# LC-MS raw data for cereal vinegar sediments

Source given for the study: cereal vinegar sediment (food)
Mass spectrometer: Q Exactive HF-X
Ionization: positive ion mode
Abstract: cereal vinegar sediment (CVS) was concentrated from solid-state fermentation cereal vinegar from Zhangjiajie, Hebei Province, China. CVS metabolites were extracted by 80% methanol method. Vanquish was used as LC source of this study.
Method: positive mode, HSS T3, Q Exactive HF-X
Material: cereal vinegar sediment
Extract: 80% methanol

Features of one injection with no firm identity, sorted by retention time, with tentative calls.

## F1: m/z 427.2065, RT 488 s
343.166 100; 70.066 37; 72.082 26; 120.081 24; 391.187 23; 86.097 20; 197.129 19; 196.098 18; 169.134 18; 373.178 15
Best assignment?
C20H31N2O8+; most likely C20H30N2O8 as [M+H]+. No structure assigned.
Assigned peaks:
m/z 391.187 C20H27N2O6+
m/z 373.178 C20H25N2O5+
m/z 343.166 C19H23N2O4+
m/z 197.129 C10H17N2O2+
m/z 196.098 C10H14NO3+
m/z 169.134 C9H17N2O+
m/z 120.081 C8H10N+
m/z 86.097 C5H12N+
m/z 72.082 C4H10N+
m/z 70.066 C4H8N+

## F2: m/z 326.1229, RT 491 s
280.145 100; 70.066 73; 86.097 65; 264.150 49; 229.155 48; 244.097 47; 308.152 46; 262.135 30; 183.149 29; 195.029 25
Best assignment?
Probably not a sample metabolite as such: calcium adduct ion, CaC10H23N4O4Na+.

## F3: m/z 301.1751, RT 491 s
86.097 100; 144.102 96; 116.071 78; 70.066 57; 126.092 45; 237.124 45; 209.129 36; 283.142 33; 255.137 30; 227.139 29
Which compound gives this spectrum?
C14H25N2O5+; most likely C14H24N2O5 as [M+H]+. No structure assigned. Class: Carboxylic acids and derivatives.
Assigned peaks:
m/z 283.142 C14H21NO5+•
m/z 237.124 C12H17N2O3+
m/z 227.139 C11H19N2O3+
m/z 209.129 C11H17N2O2+
m/z 144.102 C7H14NO2+
m/z 126.092 C7H12NO+
m/z 116.071 C5H10NO2+
m/z 86.097 C5H12N+
m/z 70.066 C4H8N+

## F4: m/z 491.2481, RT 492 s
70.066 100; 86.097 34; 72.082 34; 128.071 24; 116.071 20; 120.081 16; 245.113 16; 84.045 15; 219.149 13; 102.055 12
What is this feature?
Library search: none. Formula: undetermined. By mass alone: 128.071 C6H10NO2+, 120.081 C8H10N+, 116.071 C5H10NO2+, 102.055 C4H8NO2+, 86.097 C5H12N+, 84.045 C4H6NO+, 72.082 C4H10N+, 70.066 C4H8N+. Commonly read as 120.081 (phenylalanine immonium), 86.097 (leucine or isoleucine immonium), 84.045 (glutamate or glutamine fragment), though other structures fit.

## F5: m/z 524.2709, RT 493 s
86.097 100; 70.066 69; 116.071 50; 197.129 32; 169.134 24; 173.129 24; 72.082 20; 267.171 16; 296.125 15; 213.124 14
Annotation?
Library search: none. Ranked ion formulas (unconfirmed): C24H38N5O8+ 0.11. By mass alone: 173.129 C8H17N2O2+, 169.134 C9H17N2O+, 116.071 C5H10NO2+, 86.097 C5H12N+, 72.082 C4H10N+, 70.066 C4H8N+. Commonly read as 86.097 (leucine or isoleucine immonium), 70.066 (proline immonium), though other structures fit.

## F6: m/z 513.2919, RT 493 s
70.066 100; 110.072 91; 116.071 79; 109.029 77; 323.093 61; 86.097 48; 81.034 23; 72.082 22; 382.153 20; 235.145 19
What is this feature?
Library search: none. Formula: undetermined. By mass alone: 116.071 C5H10NO2+, 110.072 C5H8N3+, 109.029 C6H5O2+, 86.097 C5H12N+, 81.034 C5H5O+, 72.082 C4H10N+, 70.066 C4H8N+. Commonly read as 110.072 (histidine immonium), 86.097 (leucine or isoleucine immonium), 70.066 (proline immonium), though other structures fit.

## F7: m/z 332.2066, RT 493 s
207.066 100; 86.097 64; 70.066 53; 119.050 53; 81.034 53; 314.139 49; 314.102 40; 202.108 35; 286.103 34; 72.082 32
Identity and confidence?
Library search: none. Formula: undetermined. By mass alone: 86.097 C5H12N+, 81.034 C5H5O+, 72.082 C4H10N+, 70.066 C4H8N+. Commonly read as 86.097 (leucine or isoleucine immonium), 70.066 (proline immonium), though other structures fit.

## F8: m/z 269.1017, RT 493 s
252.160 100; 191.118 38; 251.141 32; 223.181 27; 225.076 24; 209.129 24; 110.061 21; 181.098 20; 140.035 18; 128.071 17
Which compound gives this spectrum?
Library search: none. Formula: undetermined. By mass alone: 128.071 C6H10NO2+, 110.061 C6H8NO+.
